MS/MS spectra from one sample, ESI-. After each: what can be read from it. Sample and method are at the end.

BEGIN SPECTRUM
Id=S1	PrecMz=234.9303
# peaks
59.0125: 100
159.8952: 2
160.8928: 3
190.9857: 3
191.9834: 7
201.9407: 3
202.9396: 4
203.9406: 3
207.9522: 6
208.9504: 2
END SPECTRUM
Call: Likely inorganic or metal-containing ion. Estimated probability 0.80. The spectrum may be mixed. Retention 15.3 min. Collision energy 24.

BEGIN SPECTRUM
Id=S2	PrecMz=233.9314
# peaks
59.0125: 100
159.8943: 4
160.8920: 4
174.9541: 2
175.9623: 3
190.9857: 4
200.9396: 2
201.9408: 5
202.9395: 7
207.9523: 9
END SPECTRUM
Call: Likely inorganic or metal-containing ion. Estimated probability 0.80. Retention 15.3 min. Collision energy 24.

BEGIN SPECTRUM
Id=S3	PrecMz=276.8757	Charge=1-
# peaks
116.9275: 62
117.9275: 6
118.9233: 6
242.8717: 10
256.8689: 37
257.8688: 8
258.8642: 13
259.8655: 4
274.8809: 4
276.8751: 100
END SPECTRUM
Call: Likely inorganic or metal-containing ion. Estimated probability 0.80. Retention 15.4 min. Collision energy 24.

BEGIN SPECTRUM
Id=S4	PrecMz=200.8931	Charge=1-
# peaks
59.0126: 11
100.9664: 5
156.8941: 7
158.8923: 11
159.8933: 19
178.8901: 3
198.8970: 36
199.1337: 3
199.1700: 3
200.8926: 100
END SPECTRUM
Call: Likely inorganic or metal-containing ion. Estimated probability 0.80. Retention 15.4 min. Collision energy 24.

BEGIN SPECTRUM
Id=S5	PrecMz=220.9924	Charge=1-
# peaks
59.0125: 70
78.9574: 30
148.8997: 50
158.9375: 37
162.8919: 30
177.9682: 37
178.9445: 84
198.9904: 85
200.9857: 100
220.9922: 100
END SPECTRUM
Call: Likely inorganic or metal-containing ion. Estimated probability 0.65. The spectrum may be mixed. Retention 15.4 min. Collision energy 24.

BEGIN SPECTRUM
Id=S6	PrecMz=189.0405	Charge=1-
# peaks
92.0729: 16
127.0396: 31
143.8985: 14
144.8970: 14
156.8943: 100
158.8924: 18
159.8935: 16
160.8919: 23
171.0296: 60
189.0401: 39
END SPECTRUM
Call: Likely inorganic or metal-containing ion. Estimated probability 0.80. The spectrum may be mixed. Retention 15.4 min. Collision energy 24.

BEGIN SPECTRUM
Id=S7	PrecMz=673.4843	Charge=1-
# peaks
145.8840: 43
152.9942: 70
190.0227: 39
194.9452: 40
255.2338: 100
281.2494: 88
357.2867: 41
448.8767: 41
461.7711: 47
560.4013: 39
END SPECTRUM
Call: Tentatively the lipid PA 34:1 (C37H71O8P, [M-H]-). Much of the strong signal is not assigned to this ion. Retention 15.4 min. Collision energy 24.

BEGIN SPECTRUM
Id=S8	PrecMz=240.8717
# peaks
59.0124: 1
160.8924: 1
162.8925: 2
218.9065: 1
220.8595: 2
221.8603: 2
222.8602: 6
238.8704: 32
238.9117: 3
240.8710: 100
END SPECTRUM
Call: Likely inorganic or metal-containing ion. Estimated probability 0.80. Retention 15.4 min. Collision energy 24.

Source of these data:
Organism or sample type: Homo sapiens
Instrument: Thermo Q Exactive Orbitrap
Preparation in this study: Cells extracted with cold methanol (2e6 cells/mL), 30 min at -20C, clarified by centrifugation. Reversed-phase UPLC HSS T3, Q Exactive Orbitrap, top10 DDA, positive and negative modes; LipidSearch.
Run details: material: cultured cells; genotype: IFITM3 overexpression; strain: K562; group: K562 Oe-IFITM3; chromatography: Reversed phase; ACQUITY UPLC HSS T3 (150 x 2.1mm,1.8um)
Data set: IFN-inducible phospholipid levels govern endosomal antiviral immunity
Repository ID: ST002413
